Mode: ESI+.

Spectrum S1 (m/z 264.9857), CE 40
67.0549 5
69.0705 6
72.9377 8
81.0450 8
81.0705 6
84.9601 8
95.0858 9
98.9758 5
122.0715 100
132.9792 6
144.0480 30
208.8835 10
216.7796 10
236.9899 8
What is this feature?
Small ions: 81.0450 C4H5N2+. The spectrum may be mixed. tR 169 s.

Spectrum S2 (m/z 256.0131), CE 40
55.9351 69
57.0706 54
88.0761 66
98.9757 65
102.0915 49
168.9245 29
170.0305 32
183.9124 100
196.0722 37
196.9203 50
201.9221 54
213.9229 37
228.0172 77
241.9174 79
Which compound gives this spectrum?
Small ions: 88.0761 C4H10NO+. The spectrum may be mixed. tR 158 s.

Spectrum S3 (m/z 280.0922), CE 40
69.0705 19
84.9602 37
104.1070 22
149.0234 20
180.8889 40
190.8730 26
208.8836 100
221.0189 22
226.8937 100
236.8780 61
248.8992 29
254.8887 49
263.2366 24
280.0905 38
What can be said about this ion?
Ion formula C8H20NNaO6P+; adduct and structure open. This ion alone may not settle the call. Some main peaks are unassigned, so the spectrum may be mixed. The spectrum may be mixed. tR 175 s.

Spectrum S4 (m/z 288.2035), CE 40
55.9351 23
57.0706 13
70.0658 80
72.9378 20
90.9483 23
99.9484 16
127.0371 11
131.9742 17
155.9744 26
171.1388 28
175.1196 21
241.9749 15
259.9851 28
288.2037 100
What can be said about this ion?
Small ions: 70.0658 C4H8N+, 57.0706 C4H9+. The spectrum may be mixed. tR 157 s.

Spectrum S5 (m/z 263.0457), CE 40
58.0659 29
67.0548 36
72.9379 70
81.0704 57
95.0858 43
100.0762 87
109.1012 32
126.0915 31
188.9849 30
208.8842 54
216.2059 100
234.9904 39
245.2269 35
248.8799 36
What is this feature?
Small ions: 100.0762 C5H10NO+, 81.0704 C6H9+, 67.0548 C5H7+, 58.0659 C3H8N+. The spectrum may be mixed. tR 175 s.

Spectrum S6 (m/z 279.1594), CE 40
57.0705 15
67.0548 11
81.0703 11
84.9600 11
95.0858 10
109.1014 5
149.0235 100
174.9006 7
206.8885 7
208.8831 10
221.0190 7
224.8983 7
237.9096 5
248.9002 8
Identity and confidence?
Ion C16H23O4+, likely [M+H]+ of C16H22O4; structure open. (p = 0.73) The spectrum may be mixed. tR 175 s.
Fragment ions: 57.0705 C4H9+; 67.0548 C5H7+; 81.0703 C6H9+; 95.0858 C7H11+; 109.1014 C8H13+; 149.0235 C8H5O3+
Candidates for C16H22O4 [M+H]+, with the chance of each: Dibutyl phthalate, CCCCOC(=O)c1ccccc1C(=O)OCCCC: 0.35; Diisobutyl phthalate, CC(C)COC(=O)c1ccccc1C(=O)OCC(C)C: 0.06; none of these: 0.59

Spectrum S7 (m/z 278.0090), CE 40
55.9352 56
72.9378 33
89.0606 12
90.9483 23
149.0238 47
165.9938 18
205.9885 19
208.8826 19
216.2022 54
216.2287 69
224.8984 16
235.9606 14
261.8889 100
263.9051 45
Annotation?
Likely inorganic or metal-containing ion. (p = 0.65) The spectrum may be mixed. tR 167 s.

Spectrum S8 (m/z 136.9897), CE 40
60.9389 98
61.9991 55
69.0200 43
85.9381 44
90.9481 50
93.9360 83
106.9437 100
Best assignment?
Likely inorganic or metal-containing ion. (p = 0.80) The spectrum may be mixed. tR 167 s.

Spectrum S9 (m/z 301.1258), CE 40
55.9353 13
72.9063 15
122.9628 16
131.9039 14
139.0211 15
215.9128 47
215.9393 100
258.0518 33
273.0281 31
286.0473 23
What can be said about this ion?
Best ion formula, uncertain: C10H17N6O5+. This ion alone may not settle the call. The spectrum may be mixed. tR 172 s.

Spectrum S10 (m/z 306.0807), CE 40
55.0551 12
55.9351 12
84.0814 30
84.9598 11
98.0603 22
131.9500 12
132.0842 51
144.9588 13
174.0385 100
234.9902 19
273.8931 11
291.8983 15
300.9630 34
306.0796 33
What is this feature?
Neutral losses: C5H8O4 to 174.0385. Small ions: 98.0603 C5H8NO+, 84.0814 C5H10N+, 55.0551 C4H7+. The spectrum may be mixed. tR 179 s.

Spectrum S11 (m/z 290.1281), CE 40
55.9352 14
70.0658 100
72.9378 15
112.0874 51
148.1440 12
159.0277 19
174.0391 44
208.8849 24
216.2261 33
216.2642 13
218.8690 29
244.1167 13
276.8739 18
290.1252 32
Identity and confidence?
Small ions: 112.0874 C5H10N3+, 70.0658 C4H8N+. The spectrum may be mixed. tR 179 s.

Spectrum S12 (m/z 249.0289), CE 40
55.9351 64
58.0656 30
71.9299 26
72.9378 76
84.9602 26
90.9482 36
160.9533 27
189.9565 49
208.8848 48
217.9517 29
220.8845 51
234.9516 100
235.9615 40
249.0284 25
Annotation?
Likely inorganic or metal-containing ion. (p = 0.80) The spectrum may be mixed. tR 164 s.

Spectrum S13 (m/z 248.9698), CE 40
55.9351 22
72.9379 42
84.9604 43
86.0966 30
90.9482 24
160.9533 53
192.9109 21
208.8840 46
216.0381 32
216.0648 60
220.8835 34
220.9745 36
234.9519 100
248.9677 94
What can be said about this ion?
Likely inorganic or metal-containing ion. (p = 0.80) The spectrum may be mixed. tR 179 s.

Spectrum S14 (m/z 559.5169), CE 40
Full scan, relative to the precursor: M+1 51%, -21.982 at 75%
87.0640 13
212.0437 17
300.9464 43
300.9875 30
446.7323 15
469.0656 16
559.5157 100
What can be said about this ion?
Ion formula C34H68N2NaO2+; adduct and structure open. This ion alone may not settle the call. Some main peaks are unassigned, so the spectrum may be mixed. tR 183 s.

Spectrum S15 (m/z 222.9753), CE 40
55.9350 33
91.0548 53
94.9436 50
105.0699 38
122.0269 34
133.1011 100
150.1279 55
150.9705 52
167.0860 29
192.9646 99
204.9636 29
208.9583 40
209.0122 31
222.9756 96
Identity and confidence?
Neutral losses: CH2O to 192.9646. The spectrum may be mixed. tR 166 s.

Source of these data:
Organism: Triticum aestivum
Acquired on: Thermo Q Exactive HF-X Orbitrap
Material: grain
Method: positive polarity, C18
Strain: Zhoumai 22
Extract: 80% methanol
Run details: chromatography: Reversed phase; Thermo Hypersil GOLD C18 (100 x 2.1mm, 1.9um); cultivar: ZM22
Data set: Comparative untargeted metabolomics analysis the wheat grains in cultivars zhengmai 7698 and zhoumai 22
